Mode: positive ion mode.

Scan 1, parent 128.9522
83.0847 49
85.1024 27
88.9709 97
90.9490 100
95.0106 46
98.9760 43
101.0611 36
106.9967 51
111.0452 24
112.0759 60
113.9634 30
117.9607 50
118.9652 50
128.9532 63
Not annotated. It comes off at 329 s.

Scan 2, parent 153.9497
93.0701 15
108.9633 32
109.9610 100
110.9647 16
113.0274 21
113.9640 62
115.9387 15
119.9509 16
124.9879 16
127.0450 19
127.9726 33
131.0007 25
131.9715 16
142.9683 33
Likely inorganic or metal-containing ion. Estimated probability 0.65. It comes off at 298 s.

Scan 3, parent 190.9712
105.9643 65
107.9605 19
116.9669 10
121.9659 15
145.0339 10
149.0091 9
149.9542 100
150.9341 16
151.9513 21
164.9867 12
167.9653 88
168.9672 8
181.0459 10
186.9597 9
Likely inorganic or metal-containing ion. Estimated probability 0.65. It comes off at 376 s.

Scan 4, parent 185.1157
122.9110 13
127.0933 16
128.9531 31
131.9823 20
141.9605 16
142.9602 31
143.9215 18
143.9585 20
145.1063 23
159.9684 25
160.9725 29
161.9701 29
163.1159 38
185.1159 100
No annotation. It comes off at 356 s.

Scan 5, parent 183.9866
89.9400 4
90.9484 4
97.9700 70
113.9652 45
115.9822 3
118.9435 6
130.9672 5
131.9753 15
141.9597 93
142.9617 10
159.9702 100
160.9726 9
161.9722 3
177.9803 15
Likely inorganic or metal-containing ion. Estimated probability 0.80. It comes off at 163 s.

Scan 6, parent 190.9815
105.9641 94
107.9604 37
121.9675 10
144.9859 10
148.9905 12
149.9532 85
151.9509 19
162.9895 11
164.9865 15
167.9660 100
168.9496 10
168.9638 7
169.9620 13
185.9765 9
Likely inorganic or metal-containing ion. Estimated probability 0.80. It comes off at 262 s.

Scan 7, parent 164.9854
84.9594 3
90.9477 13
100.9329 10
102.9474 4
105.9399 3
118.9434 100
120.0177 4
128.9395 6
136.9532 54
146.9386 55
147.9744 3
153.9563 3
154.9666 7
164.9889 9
Likely inorganic or metal-containing ion. Estimated probability 0.80. It comes off at 97 s.

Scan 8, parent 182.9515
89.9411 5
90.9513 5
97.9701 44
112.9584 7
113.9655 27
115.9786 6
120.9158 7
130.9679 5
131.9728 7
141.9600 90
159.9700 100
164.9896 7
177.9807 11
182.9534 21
Likely inorganic or metal-containing ion. Estimated probability 0.80. It comes off at 273 s.

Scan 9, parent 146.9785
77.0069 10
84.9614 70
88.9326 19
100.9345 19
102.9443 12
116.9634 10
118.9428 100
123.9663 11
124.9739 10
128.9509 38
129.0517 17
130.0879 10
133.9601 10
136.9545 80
Likely inorganic or metal-containing ion. Estimated probability 0.65. It comes off at 26 s.

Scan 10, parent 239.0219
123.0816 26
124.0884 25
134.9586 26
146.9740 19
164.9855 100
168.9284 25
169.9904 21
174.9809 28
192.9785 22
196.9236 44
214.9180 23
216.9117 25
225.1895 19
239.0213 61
Likely inorganic or metal-containing ion. Estimated probability 0.65. It comes off at 36 s.

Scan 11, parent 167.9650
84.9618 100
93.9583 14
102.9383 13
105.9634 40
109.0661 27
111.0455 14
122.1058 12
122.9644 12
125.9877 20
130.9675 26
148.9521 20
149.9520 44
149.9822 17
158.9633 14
Likely inorganic or metal-containing ion. Estimated probability 0.65. It comes off at 62 s.

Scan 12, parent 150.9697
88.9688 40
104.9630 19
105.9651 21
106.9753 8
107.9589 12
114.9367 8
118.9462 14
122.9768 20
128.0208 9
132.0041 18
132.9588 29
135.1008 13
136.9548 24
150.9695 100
Likely inorganic or metal-containing ion. Estimated probability 0.65. It comes off at 20 s.

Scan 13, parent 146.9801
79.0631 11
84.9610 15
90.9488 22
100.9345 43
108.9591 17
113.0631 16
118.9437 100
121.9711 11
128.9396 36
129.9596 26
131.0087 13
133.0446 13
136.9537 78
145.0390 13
Likely inorganic or metal-containing ion. Estimated probability 0.65. It comes off at 49 s.

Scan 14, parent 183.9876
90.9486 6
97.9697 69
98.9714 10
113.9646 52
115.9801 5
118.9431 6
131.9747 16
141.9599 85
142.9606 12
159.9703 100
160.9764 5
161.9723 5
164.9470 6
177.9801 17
Likely inorganic or metal-containing ion. Estimated probability 0.80. It comes off at 29 s.

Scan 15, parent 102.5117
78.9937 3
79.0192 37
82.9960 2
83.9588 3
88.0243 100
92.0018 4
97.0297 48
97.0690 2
No confident match or formula. It comes off at 221 s.

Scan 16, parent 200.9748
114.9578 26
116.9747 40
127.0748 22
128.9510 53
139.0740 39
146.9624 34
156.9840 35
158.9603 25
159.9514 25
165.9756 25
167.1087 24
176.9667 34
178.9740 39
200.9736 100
Likely inorganic or metal-containing ion. Estimated probability 0.65. It comes off at 235 s.

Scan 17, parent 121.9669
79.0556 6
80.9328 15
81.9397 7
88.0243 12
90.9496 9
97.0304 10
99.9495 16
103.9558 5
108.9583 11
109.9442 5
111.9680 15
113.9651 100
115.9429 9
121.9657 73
Likely inorganic or metal-containing ion. Estimated probability 0.80. It comes off at 276 s.

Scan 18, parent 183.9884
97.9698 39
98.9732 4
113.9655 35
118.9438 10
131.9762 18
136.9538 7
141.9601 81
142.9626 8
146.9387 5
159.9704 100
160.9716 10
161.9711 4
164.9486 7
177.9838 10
Likely inorganic or metal-containing ion. Estimated probability 0.80. It comes off at 82 s.

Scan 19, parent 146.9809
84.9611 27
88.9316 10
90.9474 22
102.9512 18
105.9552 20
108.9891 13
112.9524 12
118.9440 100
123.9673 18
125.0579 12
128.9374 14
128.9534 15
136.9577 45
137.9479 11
Likely inorganic or metal-containing ion. Estimated probability 0.65. It comes off at 90 s.

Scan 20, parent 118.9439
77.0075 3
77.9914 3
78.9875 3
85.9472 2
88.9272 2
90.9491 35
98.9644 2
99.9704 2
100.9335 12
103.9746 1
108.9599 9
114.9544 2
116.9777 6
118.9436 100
Likely inorganic or metal-containing ion. Estimated probability 0.80. It comes off at 23 s.

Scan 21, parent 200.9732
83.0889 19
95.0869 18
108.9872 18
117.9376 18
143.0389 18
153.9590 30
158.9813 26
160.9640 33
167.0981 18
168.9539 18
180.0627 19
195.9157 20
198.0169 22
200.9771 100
Likely inorganic or metal-containing ion. Estimated probability 0.65. It comes off at 147 s.

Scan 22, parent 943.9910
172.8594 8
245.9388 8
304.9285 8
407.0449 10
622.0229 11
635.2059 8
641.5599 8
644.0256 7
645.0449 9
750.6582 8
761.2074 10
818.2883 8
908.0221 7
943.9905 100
Mass differences fit HCl to 908.0221. It comes off at 19 s.

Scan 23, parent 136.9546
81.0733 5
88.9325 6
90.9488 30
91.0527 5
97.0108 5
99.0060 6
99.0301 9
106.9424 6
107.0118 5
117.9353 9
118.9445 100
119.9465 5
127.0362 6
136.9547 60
Likely inorganic or metal-containing ion. Estimated probability 0.80. It comes off at 34 s.

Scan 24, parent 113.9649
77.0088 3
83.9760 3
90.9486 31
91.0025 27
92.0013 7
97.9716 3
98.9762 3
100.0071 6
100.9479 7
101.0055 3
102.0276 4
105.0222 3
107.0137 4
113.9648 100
Likely inorganic or metal-containing ion. This scan alone may not settle the call. Estimated probability 0.78. It comes off at 203 s.

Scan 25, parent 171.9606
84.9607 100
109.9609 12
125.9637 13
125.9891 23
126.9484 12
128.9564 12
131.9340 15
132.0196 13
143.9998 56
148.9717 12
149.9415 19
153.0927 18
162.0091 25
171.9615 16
Likely inorganic or metal-containing ion. Estimated probability 0.65. It comes off at 30 s.

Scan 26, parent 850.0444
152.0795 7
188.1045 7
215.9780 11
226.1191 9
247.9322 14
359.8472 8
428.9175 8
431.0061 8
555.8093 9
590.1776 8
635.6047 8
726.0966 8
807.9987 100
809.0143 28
Mass differences fit C3H6 to 807.9987. It comes off at 320 s.

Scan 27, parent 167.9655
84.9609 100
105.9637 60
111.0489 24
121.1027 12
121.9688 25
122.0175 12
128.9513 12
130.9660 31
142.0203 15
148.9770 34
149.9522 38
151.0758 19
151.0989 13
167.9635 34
Likely inorganic or metal-containing ion. Estimated probability 0.65. It comes off at 91 s.

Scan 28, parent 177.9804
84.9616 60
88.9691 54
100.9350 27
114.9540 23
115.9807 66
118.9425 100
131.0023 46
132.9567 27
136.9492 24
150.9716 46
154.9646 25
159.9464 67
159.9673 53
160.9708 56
Likely inorganic or metal-containing ion. Estimated probability 0.65. It comes off at 22 s.

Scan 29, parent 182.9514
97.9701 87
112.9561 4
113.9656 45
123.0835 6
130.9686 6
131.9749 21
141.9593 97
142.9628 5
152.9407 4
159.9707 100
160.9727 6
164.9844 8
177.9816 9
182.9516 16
Likely inorganic or metal-containing ion. Estimated probability 0.80. It comes off at 223 s.

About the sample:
Mass spectrometer: maXis 4G
Run type: blank
Data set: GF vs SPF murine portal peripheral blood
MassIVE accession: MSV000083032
